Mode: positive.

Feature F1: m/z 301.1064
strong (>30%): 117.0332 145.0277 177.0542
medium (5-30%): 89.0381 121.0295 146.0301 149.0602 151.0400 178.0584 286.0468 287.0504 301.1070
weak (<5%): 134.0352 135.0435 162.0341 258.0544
Tentatively 1,3-bis(4-hydroxy-3-methoxyphenyl)prop-2-en-1-one, COc1cc(C=CC(=O)c2ccc(O)c(OC)c2)ccc1O or a related isomer (C17H16O5, [M+H]+). Confidence 0.52. It comes off at 5.0 min.
Peak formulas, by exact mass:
  89.0381: C7H5+
  117.0332: C8H5O+
  135.0435: C8H7O2+
  145.0277: C9H5O2+
  149.0602: C9H9O2+
  177.0542: C10H9O3+
  301.1070: C17H17O5+ precursor
Candidates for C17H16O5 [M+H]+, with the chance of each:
  1,3-bis(4-hydroxy-3-methoxyphenyl)prop-2-en-1-one, COc1cc(C=CC(=O)c2ccc(O)c(OC)c2)ccc1O, p=39%
  other, p=61%

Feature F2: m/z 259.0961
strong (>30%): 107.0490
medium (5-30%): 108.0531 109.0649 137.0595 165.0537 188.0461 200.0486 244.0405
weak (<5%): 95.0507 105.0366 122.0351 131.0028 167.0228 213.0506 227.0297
Likely formula C15H14O4 ([M+H]+, ion C15H15O4+). Confidence 0.80. It comes off at 4.9 min.
Peak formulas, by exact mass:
  107.0490: C7H7O+
  109.0649: C7H9O+
  137.0595: C8H9O2+
  165.0537: C9H9O3+

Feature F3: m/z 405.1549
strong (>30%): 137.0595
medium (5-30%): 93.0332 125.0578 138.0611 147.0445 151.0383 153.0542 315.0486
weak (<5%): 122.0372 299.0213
Low-mass fragments fit 153.0542 C8H9O3+, 93.0332 C6H5O+. It comes off at 4.9 min.

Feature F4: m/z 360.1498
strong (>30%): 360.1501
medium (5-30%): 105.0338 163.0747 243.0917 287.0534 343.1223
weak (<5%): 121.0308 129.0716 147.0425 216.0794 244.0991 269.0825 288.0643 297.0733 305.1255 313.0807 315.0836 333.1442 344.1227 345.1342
Best ion formula, uncertain: C25H18N3+. It comes off at 5.3 min.

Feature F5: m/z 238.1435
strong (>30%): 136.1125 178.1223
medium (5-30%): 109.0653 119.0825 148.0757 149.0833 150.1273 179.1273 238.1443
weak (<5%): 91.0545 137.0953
Likely formula C13H19NO3 ([M+H]+, ion C13H20NO3+). Confidence 0.88. It comes off at 5.4 min.
Peak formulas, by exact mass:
  91.0545: C7H7+
  109.0653: C7H9O+
  136.1125: C9H14N+
  137.0953: C9H13O+
  148.0757: C9H10NO+
  150.1273: C10H16N+
  178.1223: C11H16NO+
  238.1443: C13H20NO3+ precursor

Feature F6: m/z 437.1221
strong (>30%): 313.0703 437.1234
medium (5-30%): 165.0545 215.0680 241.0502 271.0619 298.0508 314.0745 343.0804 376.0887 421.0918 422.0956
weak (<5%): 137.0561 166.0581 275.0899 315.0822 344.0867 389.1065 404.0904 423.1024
Best ion formula, uncertain: C24H21O8+. Confidence 0.51. It comes off at 5.4 min.
Peak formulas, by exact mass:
  165.0545: C9H9O3+
  275.0899: C15H15O5+
  313.0703: C17H13O6+
  343.0804: C18H15O7+
  421.0918: C23H17O8+
  437.1234: C24H21O8+ precursor

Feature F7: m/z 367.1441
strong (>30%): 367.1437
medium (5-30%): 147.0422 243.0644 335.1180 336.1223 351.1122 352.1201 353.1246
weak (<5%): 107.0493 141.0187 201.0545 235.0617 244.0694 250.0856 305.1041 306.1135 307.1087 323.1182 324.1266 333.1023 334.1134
Likely formula C24H18N2O2 ([M+H]+, ion C24H19N2O2+). Confidence 0.84. It comes off at 4.9 min.
Peak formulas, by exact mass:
  107.0493: C7H7O+
  250.0856: C16H12NO2+
  323.1182: C22H15N2O+
  333.1023: C23H13N2O+
  335.1180: C23H15N2O+
  351.1122: C23H15N2O2+
  352.1201: C23H16N2O2+•
  367.1437: C24H19N2O2+ precursor

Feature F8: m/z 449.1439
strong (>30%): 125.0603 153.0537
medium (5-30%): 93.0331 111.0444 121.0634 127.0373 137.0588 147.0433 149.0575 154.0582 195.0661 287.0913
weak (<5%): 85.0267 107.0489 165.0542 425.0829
Likely formula C22H24O10 ([M+H]+, ion C22H25O10+). Confidence 0.86. It comes off at 4.6 min.
Peak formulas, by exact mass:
  93.0331: C6H5O+
  107.0489: C7H7O+
  111.0444: C6H7O2+
  137.0588: C8H9O2+
  147.0433: C9H7O2+
  153.0537: C8H9O3+
  165.0542: C9H9O3+
  287.0913: C16H15O5+

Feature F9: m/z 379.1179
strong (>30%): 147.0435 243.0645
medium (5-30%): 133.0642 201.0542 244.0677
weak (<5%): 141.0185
Best ion formula, uncertain: C22H19O6+. Confidence 0.68. It comes off at 4.7 min.
Peak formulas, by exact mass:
  133.0642: C9H9O+
  141.0185: C6H5O4+
  147.0435: C9H7O2+
  201.0542: C12H9O3+
  243.0645: C14H11O4+

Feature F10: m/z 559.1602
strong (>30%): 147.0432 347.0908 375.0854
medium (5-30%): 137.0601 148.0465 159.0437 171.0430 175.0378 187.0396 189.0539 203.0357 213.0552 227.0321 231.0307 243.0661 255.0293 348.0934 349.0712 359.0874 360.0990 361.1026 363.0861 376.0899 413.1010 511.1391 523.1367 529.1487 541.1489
Best ion formula, uncertain: C31H27O10+. Confidence 0.69. It comes off at 5.1 min.
Peak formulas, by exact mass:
  137.0601: C8H9O2+
  147.0432: C9H7O2+
  159.0437: C10H7O2+
  171.0430: C11H7O2+
  175.0378: C10H7O3+
  189.0539: C11H9O3+
  227.0321: C13H7O4+
  347.0908: C21H15O5+
  349.0712: C20H13O6+
  360.0990: C22H16O5+•
  363.0861: C21H15O6+
  375.0854: C22H15O6+
  413.1010: C25H17O6+
  511.1391: C30H23O8+
  523.1367: C31H23O8+
  529.1487: C30H25O9+
  541.1489: C31H25O9+

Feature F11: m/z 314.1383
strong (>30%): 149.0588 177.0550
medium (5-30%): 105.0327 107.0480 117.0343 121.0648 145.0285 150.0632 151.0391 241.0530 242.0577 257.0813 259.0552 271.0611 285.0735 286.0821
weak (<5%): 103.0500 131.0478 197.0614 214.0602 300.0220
Composition C18H20NO4+; not identified further. Class: Phenols. A better scan would help confirm this. Confidence 0.98. It comes off at 4.5 min.
Peak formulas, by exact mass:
  105.0327: C7H5O+
  107.0480: C7H7O+
  121.0648: C8H9O+
  131.0478: C9H7O+
  145.0285: C9H5O2+
  149.0588: C9H9O2+
  151.0391: C8H7O3+
  177.0550: C10H9O3+
  242.0577: C14H10O4+•

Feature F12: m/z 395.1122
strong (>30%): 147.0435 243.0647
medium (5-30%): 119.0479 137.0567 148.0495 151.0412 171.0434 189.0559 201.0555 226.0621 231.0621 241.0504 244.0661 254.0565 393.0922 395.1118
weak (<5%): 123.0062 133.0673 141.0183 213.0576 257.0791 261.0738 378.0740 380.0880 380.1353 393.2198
Best ion formula, uncertain: C22H19O7+. Confidence 0.58. It comes off at 4.5 min.
Peak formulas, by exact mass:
  119.0479: C8H7O+
  141.0183: C6H5O4+
  147.0435: C9H7O2+
  171.0434: C11H7O2+
  243.0647: C14H11O4+
  257.0791: C15H13O4+
  261.0738: C14H13O5+
  395.1118: C22H19O7+ precursor

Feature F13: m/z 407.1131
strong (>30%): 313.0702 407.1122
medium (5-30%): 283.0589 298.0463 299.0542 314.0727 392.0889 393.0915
Best ion formula, uncertain: C23H19O7+. Confidence 0.59. It comes off at 5.4 min.
Peak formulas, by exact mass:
  283.0589: C16H11O5+
  298.0463: C16H10O6+•
  299.0542: C16H11O6+
  313.0702: C17H13O6+
  392.0889: C22H16O7+•
  407.1122: C23H19O7+ precursor
Candidates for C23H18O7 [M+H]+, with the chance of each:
  COc1ccc(-c2cc(=O)c3c(O)cc(O)c(Cc4ccc(O)cc4)c3o2)cc1O, p=20%
  other, p=80%

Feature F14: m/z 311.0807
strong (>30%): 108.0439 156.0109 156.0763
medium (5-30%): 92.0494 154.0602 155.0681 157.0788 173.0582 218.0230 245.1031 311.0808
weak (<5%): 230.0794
Likely Sulfadimethoxine, COc1cc(NS(=O)(=O)c2ccc(N)cc2)nc(OC)n1 (C12H14N4O4S, [M+H]+). Class: Benzene and substituted derivatives. Confidence 0.79. It comes off at 4.4 min.
Peak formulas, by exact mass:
  92.0494: C6H6N+ (piece *c1ccc(N)cc1)
  108.0439: C6H6NO+
  154.0602: C6H8N3O2+ (piece *Nc1cc(OC)nc(OC)n1)
  156.0109: C6H6NO2S+ (piece *S(=O)(=O)c1ccc(N)cc1)
  156.0763: C6H10N3O2+ (piece *Nc1cc(OC)nc(OC)n1)
  218.0230: C6H8N3O4S+ (piece *S(=O)(=O)Nc1cc(OC)nc(OC)n1)
  245.1031: C12H13N4O2+
  311.0808: C12H15N4O4S+ precursor
Candidates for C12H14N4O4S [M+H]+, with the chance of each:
  Sulfadimethoxine, COc1cc(NS(=O)(=O)c2ccc(N)cc2)nc(OC)n1, p=79%
  sulphamoprine, COc1cc(OC)nc(NS(=O)(=O)c2ccc(N)cc2)n1, p=9%
  Sulfadoxine, COc1ncnc(NS(=O)(=O)c2ccc(N)cc2)c1OC, p=5%
  other, p=7%

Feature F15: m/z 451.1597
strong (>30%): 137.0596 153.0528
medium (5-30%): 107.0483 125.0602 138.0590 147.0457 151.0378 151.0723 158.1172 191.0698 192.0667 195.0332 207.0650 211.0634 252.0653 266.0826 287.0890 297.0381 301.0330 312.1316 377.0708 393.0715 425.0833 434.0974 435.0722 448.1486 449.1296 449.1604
Best ion formula, uncertain: C22H27O10+. Confidence 0.86. It comes off at 4.4 min.
Peak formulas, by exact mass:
  107.0483: C7H7O+
  125.0602: C7H9O2+
  137.0596: C8H9O2+
  151.0378: C8H7O3+
  191.0698: C11H11O3+
  207.0650: C11H11O4+

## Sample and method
Source given for the study: food metagenome
MS platform: maXis
Method: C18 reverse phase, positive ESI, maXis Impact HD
Material: food
Extract: ethanol-water
Title: GFOP - Food - Plate1-26;28
